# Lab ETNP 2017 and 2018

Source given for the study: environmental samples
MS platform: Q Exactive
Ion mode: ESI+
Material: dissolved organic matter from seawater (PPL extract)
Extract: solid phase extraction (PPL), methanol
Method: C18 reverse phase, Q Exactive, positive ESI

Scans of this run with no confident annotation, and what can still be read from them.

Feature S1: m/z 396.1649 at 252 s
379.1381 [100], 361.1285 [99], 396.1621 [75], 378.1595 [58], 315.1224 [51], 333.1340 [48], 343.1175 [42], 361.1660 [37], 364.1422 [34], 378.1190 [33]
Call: Neutral losses: NH3 to 379.1381, H2O + NH3 to 361.1285.

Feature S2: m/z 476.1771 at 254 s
395.1340 [100] = C19H23O9+, 423.1195 [91], 377.1206 [81], 441.1365 [75], 381.1178 [74] = C18H21O9+, 317.1013 [65] = C17H17O6+, 363.1060 [55] = C18H19O8+, 335.1122 [54] = C17H19O7+, 349.1278 [54] = C18H21O7+, 217.0857 [46] = C13H13O3+
Call: Ion formula probably C20H30NO12+.

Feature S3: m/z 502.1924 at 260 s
449.1406 [100], 467.1583 [94], 421.1515 [78] = C21H25O9+, 389.1232 [61] = C20H21O8+, 403.1387 [58] = C21H23O8+, 407.1368 [56], 371.1129 [54] = C20H19O7+, 343.1178 [45] = C19H19O6+, 435.1289 [42] = C21H23O10+, 255.1020 [40] = C16H15O3+
Call: Likely formula C22H28O12 ([M+NH4]+, ion C22H32NO12+).
Structure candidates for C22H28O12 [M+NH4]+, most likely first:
COC(=O)C12OCC34C(CC(C(C)=O)C(C)(CC(=O)O)C3C(O)C1O)OC(=O)C(OC(C)=O)C24, p=0.24
other, p=0.76

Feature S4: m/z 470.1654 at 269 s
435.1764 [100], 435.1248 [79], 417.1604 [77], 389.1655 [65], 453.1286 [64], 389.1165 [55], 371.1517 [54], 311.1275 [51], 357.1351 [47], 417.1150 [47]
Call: Ion formula probably C21H28NO11+. A better scan would help confirm this.

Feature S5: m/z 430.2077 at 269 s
395.1336 [100], 349.1280 [76] = C18H21O7+, 377.1222 [75], 367.1388 [51] = C18H23O8+, 335.1122 [49] = C17H19O7+, 317.1019 [48] = C17H17O6+, 289.1066 [44], 377.1608 [42] = C20H25O7+, 331.1171 [42] = C18H19O6+, 413.1410 [40]
Call: Likely formula C20H28O9 ([M+NH4]+, ion C20H32NO9+).

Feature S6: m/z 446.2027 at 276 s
411.1203 [100], 365.1229 [85] = C18H21O8+, 393.1551 [80] = C20H25O8+, 351.1074 [68] = C17H19O8+, 393.1169 [65], 333.0961 [60] = C17H17O7+, 319.1176 [57] = C17H19O6+, 379.0979 [57], 347.1490 [54] = C19H23O6+, 383.1303 [53]
Call: Likely formula C20H28O10 ([M+NH4]+, ion C20H32NO10+).

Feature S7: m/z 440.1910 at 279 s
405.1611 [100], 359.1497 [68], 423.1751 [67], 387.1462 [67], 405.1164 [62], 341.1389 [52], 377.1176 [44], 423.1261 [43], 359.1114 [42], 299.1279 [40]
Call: Ion formula probably C21H30NO9+. A better scan would help confirm this.

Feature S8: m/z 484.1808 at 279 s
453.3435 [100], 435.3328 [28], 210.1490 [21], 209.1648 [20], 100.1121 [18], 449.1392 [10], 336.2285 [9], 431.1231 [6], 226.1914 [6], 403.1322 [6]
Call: Ion formula probably C22H30NO11+. A better scan would help confirm this. Much of the strong signal is not assigned to this ion.

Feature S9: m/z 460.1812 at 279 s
407.1308 [100], 379.1388 [100] = C19H23O8+, 425.1411 [96], 347.1126 [72] = C18H19O7+, 361.1281 [71] = C19H21O7+, 365.1229 [71] = C18H21O8+, 319.1177 [65] = C17H19O6+, 301.1071 [61] = C17H17O5+, 89.0599 [55] = C4H9O2+, 393.1167 [54] = C19H21O9+
Call: Likely formula C20H26O11 ([M+NH4]+, ion C20H30NO11+).

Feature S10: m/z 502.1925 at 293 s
467.1515 [100], 449.1362 [90], 421.1492 [78] = C21H25O9+, 435.1222 [74], 389.1210 [68], 407.1327 [64] = C20H23O9+, 361.1284 [60] = C19H21O7+, 255.1019 [54] = C16H15O3+, 343.1183 [54] = C19H19O6+, 315.1222 [53]
Call: Likely formula C22H28O12 ([M+NH4]+, ion C22H32NO12+).
Structure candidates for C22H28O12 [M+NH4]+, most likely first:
COC(=O)C12OCC34C(CC(C(C)=O)C(C)(CC(=O)O)C3C(O)C1O)OC(=O)C(OC(C)=O)C24, p=0.24
other, p=0.76

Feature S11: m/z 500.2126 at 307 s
465.1828 [100], 387.1476 [74], 114.0913 [68], 433.1571 [64] = C18H27NO11+•, 341.1387 [62] = C20H21O5+, 447.1706 [61], 482.3093 [59], 419.1796 [55] = C18H29NO10+•, 405.1096 [54], 327.1224 [51]
Call: Ion formula probably C23H34NO11+.

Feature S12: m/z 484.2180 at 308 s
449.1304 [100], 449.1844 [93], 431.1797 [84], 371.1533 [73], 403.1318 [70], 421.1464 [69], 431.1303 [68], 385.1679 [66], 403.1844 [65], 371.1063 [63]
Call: Ion formula C23H34NO10+; adduct and structure open. Much of the strong signal is not assigned to this ion.

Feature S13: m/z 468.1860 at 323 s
433.1404 [100], 373.1283 [66] = C20H21O7+, 387.1411 [61], 451.1516 [60], 415.1844 [53] = C19H29NO9+•, 405.1514 [48], 415.1377 [45] = C22H23O8+, 433.2027 [43], 313.1434 [39] = C19H21O4+, 89.0597 [38] = C4H9O2+
Call: Ion formula probably C22H30NO10+.

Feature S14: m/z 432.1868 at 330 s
414.2296 [100], 397.1473 [73], 337.1280 [73] = C17H21O7+, 319.1176 [70] = C17H19O6+, 365.1233 [65] = C18H21O8+, 351.1444 [59] = C18H23O7+, 379.1362 [59], 277.1071 [49], 291.1224 [45] = C16H19O5+, 305.1020 [43] = C16H17O6+
Call: Likely formula C19H26O10 ([M+NH4]+, ion C19H30NO10+).

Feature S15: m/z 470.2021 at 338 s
435.1633 [100] = C22H27O9+, 375.1439 [62] = C20H23O7+, 210.1492 [61] = C12H20NO2+, 100.1121 [60], 417.1500 [58], 357.1333 [53] = C20H21O6+, 403.1386 [53] = C21H23O8+, 389.1589 [51] = C21H25O7+, 421.1517 [42] = C21H25O9+, 371.1487 [40] = C21H23O6+
Call: Ion formula C22H32NO10+; adduct and structure open. A better scan would help confirm this.

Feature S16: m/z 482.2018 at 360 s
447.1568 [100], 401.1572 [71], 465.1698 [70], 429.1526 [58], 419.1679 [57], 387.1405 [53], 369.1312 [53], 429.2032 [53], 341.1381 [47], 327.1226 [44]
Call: Ion formula C23H32NO10+; adduct and structure open.

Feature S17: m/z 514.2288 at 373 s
479.1972 [100], 401.1606 [88] = C22H25O7+, 447.1717 [77] = C19H29NO11+•, 465.1791 [69], 461.1736 [65], 341.1384 [63], 419.1775 [61] = C18H29NO10+•, 429.1545 [61] = C23H25O8+, 323.1270 [57], 383.1475 [57] = C22H23O6+
Call: Ion formula C24H36NO11+; adduct and structure open.

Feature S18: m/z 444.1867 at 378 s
409.1416 [100], 349.1280 [77] = C18H21O7+, 377.1221 [67] = C19H21O8+, 331.1539 [66] = C19H23O5+, 391.1799 [60], 395.1267 [60], 331.1170 [60] = C18H19O6+, 377.1604 [59], 381.1526 [58] = C19H25O8+, 303.1223 [57] = C17H19O5+
Call: Likely formula C20H26O10 ([M+NH4]+, ion C20H30NO10+).

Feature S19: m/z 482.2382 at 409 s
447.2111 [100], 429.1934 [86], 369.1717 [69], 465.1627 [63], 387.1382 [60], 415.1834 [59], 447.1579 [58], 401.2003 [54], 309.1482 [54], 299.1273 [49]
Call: Ion formula C24H36NO9+; adduct and structure open. Much of the strong signal is not assigned to this ion.

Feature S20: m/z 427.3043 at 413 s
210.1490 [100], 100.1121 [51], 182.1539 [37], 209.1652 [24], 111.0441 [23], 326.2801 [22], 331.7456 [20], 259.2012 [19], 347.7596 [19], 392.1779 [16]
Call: Small ions: 111.0441 C6H7O2+, 100.1121 C6H14N+.

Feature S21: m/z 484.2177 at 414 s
449.1736 [100], 389.1574 [98], 371.1482 [94] = C21H23O6+, 435.1621 [85], 417.1486 [69], 329.1378 [68], 431.1602 [65], 403.1739 [64] = C22H27O7+, 467.1931 [63] = C23H31O10+, 297.1477 [61]
Call: Likely formula C23H30O10 ([M+NH4]+, ion C23H34NO10+).

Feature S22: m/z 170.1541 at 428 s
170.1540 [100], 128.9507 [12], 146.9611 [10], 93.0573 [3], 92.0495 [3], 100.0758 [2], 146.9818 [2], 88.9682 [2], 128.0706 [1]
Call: Ion formula C10H20NO+; adduct and structure open. Possibly formed in the source.

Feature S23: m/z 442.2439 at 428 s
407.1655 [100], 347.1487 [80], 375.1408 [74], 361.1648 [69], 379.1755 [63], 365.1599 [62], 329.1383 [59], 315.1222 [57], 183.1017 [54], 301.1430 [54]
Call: Ion formula C22H36NO8+; adduct and structure open.

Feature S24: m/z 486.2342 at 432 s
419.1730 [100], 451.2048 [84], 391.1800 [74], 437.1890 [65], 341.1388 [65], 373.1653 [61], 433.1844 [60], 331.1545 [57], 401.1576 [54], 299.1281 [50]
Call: Likely formula C23H32O10 ([M+NH4]+, ion C23H36NO10+).

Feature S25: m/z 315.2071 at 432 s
315.2069 [100] = C19H27N2O2+ (precursor), 259.1443 [19] = C15H19N2O2+, 300.1831 [13] = C18H24N2O2+•, 242.1782 [11] = C16H22N2+•, 227.1556 [6], 200.1310 [6] = C13H16N2+•, 241.1715 [4], 213.1410 [2], 244.1204 [2], 269.1563 [2]
Call: Ion formula probably C19H27N2O2+.

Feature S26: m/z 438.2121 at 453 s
403.1705 [100], 421.1837 [78] = C22H29O8+, 343.1542 [77] = C20H23O5+, 375.1803 [64] = C21H27O6+, 389.1596 [56] = C21H25O7+, 325.1431 [55] = C20H21O4+, 361.1653 [49] = C20H25O6+, 297.1483 [48] = C19H21O3+, 371.1491 [48] = C21H23O6+, 315.1588 [46] = C19H23O4+
Call: Ion formula C22H32NO8+; adduct and structure open.

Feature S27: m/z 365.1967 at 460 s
347.1862 [100] = C20H27O5+, 287.1642 [82] = C18H23O3+, 287.1282 [74] = C17H19O4+, 245.1172 [74] = C15H17O3+, 305.1384 [73] = C17H21O5+, 259.1331 [71] = C16H19O3+, 227.1070 [70], 301.1799 [70] = C19H25O3+, 333.1330 [69], 329.1750 [66] = C20H25O4+
Call: Likely formula C20H28O6 ([M+H]+, ion C20H29O6+).

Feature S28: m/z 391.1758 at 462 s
373.2849 [100], 264.2323 [74], 391.1742 [67] = C21H27O7+ (precursor), 149.0235 [44] = C8H5O3+, 313.1429 [20] = C19H21O4+, 345.1694 [19] = C20H25O5+, 373.1619 [19], 225.1279 [17] = C16H17O+, 211.1124 [17] = C15H15O+, 359.1487 [17] = C20H23O6+
Call: Likely formula C21H26O7 ([M+H]+, ion C21H27O7+). A better scan would help confirm this.
Structure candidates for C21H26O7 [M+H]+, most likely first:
Salvinorin B, COC(=O)C1CC(O)C(=O)C2C1(C)CCC1C(=O)OC(c3ccoc3)CC12C, p=0.44
COC1C(=O)C=C(C)C2CC3OC(=O)CC4C(C)C(=O)C5(O)OCC34C5C21C, p=0.05
C=C1CC23CC1(O)CCC2C12C=COC(O1)C(C)(C(=O)OC)C2C3C(=O)OC, p=0.05
other, p=0.46

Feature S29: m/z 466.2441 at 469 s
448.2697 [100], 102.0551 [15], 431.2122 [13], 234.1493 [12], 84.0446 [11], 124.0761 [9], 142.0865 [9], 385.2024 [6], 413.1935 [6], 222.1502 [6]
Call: Likely formula C24H32O8 ([M+NH4]+, ion C24H36NO8+).

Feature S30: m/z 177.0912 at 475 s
159.0806 [100] = C11H11O+, 177.0911 [76] = C11H13O2+ (precursor), 131.0856 [13] = C10H11+
Call: Likely formula C11H12O2 ([M+H]+, ion C11H13O2+).

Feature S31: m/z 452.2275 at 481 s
417.1872 [100], 435.2050 [91], 357.1700 [81] = C21H25O5+, 403.1761 [70] = C22H27O7+, 385.1645 [57] = C22H25O6+, 389.1974 [57] = C22H29O6+, 339.1601 [50] = C21H23O4+, 371.1854 [48] = C22H27O5+, 311.1639 [46] = C20H23O3+, 399.1767 [44]
Call: Likely formula C23H30O8 ([M+NH4]+, ion C23H34NO8+). Likely class: Prenol lipids.

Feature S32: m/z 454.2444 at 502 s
419.2113 [100], 405.1945 [89], 359.1854 [71] = C21H27O5+, 387.1816 [67] = C22H27O6+, 341.1750 [52] = C21H25O4+, 299.1635 [51], 327.1589 [49] = C20H23O4+, 373.2023 [43] = C22H29O5+, 313.1799 [41] = C20H25O3+, 369.1706 [40] = C22H25O5+
Call: Likely formula C23H32O8 ([M+NH4]+, ion C23H36NO8+).

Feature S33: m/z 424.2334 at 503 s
389.1981 [100], 375.1842 [69], 357.1704 [65] = C21H25O5+, 407.2149 [62], 329.1750 [55] = C20H25O4+, 311.1645 [47] = C20H23O3+, 407.1685 [47], 347.1855 [44] = C20H27O5+, 375.1376 [43], 371.1851 [41] = C22H27O5+
Call: Likely formula C22H30O7 ([M+NH4]+, ion C22H34NO7+).

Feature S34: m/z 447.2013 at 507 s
447.2035 [100] = C24H31O8+ (precursor), 109.0647 [15] = C7H9O+, 267.1384 [14] = C18H19O2+, 369.1707 [13] = C22H25O5+, 145.1013 [13] = C11H13+, 107.0856 [13] = C8H11+, 415.1743 [13] = C23H27O7+, 429.2303 [12], 175.1116 [12] = C12H15O+, 253.1223 [11] = C17H17O2+
Call: Ion formula probably C24H31O8+.
Structure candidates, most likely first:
Isodunnianin, CC(=O)OC1CC(C)C23CC(=O)OCC(C)(C(C)(O)C(OC(=O)c4ccccc4)C2)C13O as [M+H]+, p=0.09
Renillafoulin A, CC(=O)OC1CCC(C)=CC2OC(=O)C(C)C2(O)C(OC(C)=O)C2C(C)(O)C(=O)C=CC12C as [M+H-H2O]+, p=0.05
other, p=0.86
